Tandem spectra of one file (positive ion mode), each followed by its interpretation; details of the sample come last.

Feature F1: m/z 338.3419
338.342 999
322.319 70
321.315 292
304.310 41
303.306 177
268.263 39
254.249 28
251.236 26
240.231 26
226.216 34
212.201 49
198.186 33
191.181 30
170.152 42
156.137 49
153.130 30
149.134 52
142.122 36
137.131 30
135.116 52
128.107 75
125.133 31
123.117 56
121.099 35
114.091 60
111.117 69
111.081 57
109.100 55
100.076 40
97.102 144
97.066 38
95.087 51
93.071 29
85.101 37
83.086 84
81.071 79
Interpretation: A weak lead: FA 22:1 amide, C22H43NO, [M+H]+. Confidence 0.50. Elutes at 7.6 min.
Assigned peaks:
  83.086 = C6H11+
  85.101 = C6H13+
  93.071 = C7H9+
  97.066 = C6H9O+
  100.076 = C5H10NO+
  111.081 = C7H11O+
  111.117 = C8H15+
  114.091 = C6H12NO+
  123.117 = C9H15+
  125.133 = C9H17+
  128.107 = C7H14NO+
  135.116 = C10H15+
  142.122 = C8H16NO+
  149.134 = C11H17+
  198.186 = C12H24NO+
  212.201 = C13H26NO+
  226.216 = C14H28NO+
  251.236 = C17H31O+ (C5H13N lost)
  254.249 = C16H32NO+ (C6H12 lost)
  268.263 = C17H34NO+ (C5H10 lost)
  303.306 = C22H39+ (H2O + NH3 lost)
  321.315 = C22H41O+ (NH3 lost)
  338.342 = C22H44NO+ precursor

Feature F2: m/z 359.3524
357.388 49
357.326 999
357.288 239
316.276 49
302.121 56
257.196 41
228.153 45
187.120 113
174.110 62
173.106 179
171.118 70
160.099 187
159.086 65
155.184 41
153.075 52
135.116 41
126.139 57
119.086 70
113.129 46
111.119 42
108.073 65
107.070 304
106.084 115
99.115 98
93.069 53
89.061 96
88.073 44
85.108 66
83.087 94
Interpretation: Composition C22H47O3+; not identified further. A better scan would help confirm this. Some main peaks are unassigned, so the spectrum may be mixed. Elutes at 7.8 min.

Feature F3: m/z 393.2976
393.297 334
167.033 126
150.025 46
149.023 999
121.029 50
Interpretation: Likely formula C22H42O4 ([M+Na]+, ion C22H42NaO4+). Elutes at 7.5 min.

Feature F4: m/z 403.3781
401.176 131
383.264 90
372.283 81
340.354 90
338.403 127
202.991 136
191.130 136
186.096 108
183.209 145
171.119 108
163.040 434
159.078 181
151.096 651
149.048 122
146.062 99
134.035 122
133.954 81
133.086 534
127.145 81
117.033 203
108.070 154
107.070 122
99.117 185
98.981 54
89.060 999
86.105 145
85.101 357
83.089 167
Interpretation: Likely formula C24H50O4 ([M+H]+, ion C24H51O4+). Likely class: Organooxygen compounds. Confidence 0.90. Elutes at 7.7 min.
Assigned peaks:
  85.101 = C6H13+
  99.117 = C7H15+
  107.070 = C4H11O3+
  151.096 = C6H15O4+
Chance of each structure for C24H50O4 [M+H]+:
  2-[2-(2-octadecoxyethoxy)ethoxy]ethanol, CCCCCCCCCCCCCCCCCCOCCOCCOCCO (38%)
  not listed (62%)

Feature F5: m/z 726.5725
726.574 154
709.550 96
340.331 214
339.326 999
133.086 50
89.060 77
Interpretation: Likely formula C38H76O11 ([M+NH4]+, ion C38H80NO11+). Confidence 0.77. Elutes at 7.6 min.
Assigned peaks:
  339.326 = C22H43O2+
  709.550 = C38H77O11+ (NH3 lost)
  726.574 = C38H80NO11+ precursor
Chance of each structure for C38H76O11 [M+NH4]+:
  CCCCCCCCC=CCCCCCCCCOCCOCCOCCOCCOCCOCCOCCOCCOCCOCCO (23%)
  CCCCCCCCCCCCCCCCCCCC(=O)OCCOCCOCCOCCOCCOCCOCCOCCOCCO (in silico) (11%)
  not listed (66%)

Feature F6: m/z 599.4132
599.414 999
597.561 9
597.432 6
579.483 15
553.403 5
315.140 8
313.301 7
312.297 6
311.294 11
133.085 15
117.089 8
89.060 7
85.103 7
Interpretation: Ion formula probably C33H59O9+. Elutes at 7.4 min.

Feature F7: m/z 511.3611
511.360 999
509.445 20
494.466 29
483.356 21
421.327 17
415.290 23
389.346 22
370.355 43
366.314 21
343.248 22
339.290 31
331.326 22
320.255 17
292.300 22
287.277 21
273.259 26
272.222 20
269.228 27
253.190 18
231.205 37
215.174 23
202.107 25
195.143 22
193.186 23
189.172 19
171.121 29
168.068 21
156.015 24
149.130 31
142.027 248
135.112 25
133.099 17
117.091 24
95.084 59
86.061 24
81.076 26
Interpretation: By mass alone: 135.112 C5H15N2O2+, 86.061 C4H8NO+. Elutes at 7.6 min.

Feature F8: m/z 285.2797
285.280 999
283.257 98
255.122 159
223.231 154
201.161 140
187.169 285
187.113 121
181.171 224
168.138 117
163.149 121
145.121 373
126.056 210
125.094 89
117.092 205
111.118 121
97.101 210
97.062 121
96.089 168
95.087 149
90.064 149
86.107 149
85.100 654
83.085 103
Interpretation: A weak lead: FA 18:0, C18H36O2, [M+H]+. Elutes at 7.4 min.

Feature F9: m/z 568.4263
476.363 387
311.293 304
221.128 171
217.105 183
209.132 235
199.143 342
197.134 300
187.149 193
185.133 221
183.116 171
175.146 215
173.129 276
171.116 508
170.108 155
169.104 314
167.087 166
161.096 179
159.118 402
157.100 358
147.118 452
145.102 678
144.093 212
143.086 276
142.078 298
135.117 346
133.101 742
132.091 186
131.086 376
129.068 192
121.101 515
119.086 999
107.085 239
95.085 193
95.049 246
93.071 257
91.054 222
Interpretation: By mass alone: 145.102 C11H13+, 143.086 C11H11+, 135.117 C10H15+, 133.101 C10H13+, 131.086 C10H11+, 121.101 C9H13+, 119.086 C9H11+, 107.085 C8H11+, 93.071 C7H9+, 91.054 C7H7+. Elutes at 7.7 min.

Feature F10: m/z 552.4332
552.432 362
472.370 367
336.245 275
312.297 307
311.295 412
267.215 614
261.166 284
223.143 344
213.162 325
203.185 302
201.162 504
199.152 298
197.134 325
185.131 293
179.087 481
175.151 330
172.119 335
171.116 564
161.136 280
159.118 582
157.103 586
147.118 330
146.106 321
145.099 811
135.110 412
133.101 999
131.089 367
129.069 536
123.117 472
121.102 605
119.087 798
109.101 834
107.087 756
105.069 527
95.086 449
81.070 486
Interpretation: By mass alone: 172.119 C6H14N5O+, 159.118 C12H15+, 147.118 C11H15+, 133.101 C10H13+, 123.117 C9H15+, 121.102 C9H13+, 119.087 C9H11+, 109.101 C8H13+, 95.086 C7H11+, 81.070 C6H9+. Elutes at 7.9 min.

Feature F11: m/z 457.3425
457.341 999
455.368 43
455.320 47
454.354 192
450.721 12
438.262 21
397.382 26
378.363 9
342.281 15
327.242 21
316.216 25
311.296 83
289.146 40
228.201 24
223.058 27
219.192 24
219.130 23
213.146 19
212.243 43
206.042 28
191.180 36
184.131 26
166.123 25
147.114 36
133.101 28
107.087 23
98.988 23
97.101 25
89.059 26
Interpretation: Ion formula probably C24H51NaO4P+. Another ion of the same compound would help confirm this. Elutes at 7.8 min.

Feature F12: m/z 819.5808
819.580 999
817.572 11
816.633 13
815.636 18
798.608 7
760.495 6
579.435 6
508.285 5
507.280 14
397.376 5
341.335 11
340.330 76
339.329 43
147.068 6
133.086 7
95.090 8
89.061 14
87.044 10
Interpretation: Ion formula probably C42H84NaO13+. Another ion of the same compound would help confirm this. Elutes at 7.4 min.

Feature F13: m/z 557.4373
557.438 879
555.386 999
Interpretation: Ion formula probably C30H62NaO7+. Another ion of the same compound would help confirm this. Elutes at 7.5 min.

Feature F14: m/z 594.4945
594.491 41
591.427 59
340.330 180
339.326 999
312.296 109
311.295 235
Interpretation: Likely formula C32H64O8 ([M+NH4]+, ion C32H68NO8+). Some main peaks are unassigned, so the spectrum may be mixed. Elutes at 7.7 min.

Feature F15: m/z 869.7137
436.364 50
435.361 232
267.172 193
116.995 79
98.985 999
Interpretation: Likely formula C24H51O4P ([2M+H]+, ion C48H103O8P2+). Another ion of the same compound would help confirm this. Confidence 0.74. Elutes at 7.8 min.
Assigned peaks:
  98.985 = H4O4P+
  267.172 = C12H28O4P+

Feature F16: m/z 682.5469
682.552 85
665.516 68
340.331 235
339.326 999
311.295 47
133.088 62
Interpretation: Likely formula C36H72O10 ([M+NH4]+, ion C36H76NO10+). Confidence 0.87. Elutes at 7.6 min.
Assigned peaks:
  311.295 = C20H39O2+
  339.326 = C22H43O2+
  682.552 = C36H76NO10+ precursor
Chance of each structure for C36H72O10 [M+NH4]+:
  CCCCCCCCCCCCCCCCCCCC(=O)OCCOCCOCCOCCOCCOCCOCCOCCO (in silico) (18%)
  CCCCCCCCC=CCCCCCCCCOCCOCCOCCOCCOCCOCCOCCOCCOCCO (5%)
  not listed (77%)

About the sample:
Organism or sample type: Homo sapiens
Acquired on: maXis
Study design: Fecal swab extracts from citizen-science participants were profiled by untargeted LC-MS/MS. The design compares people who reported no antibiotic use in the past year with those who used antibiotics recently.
This injection: method: RP C18 LC-MS/MS positive, maXis qTOF; extract: 90% ethanol; material: feces (swab extract)
Data set: AMG 500 antibiotics 09222016
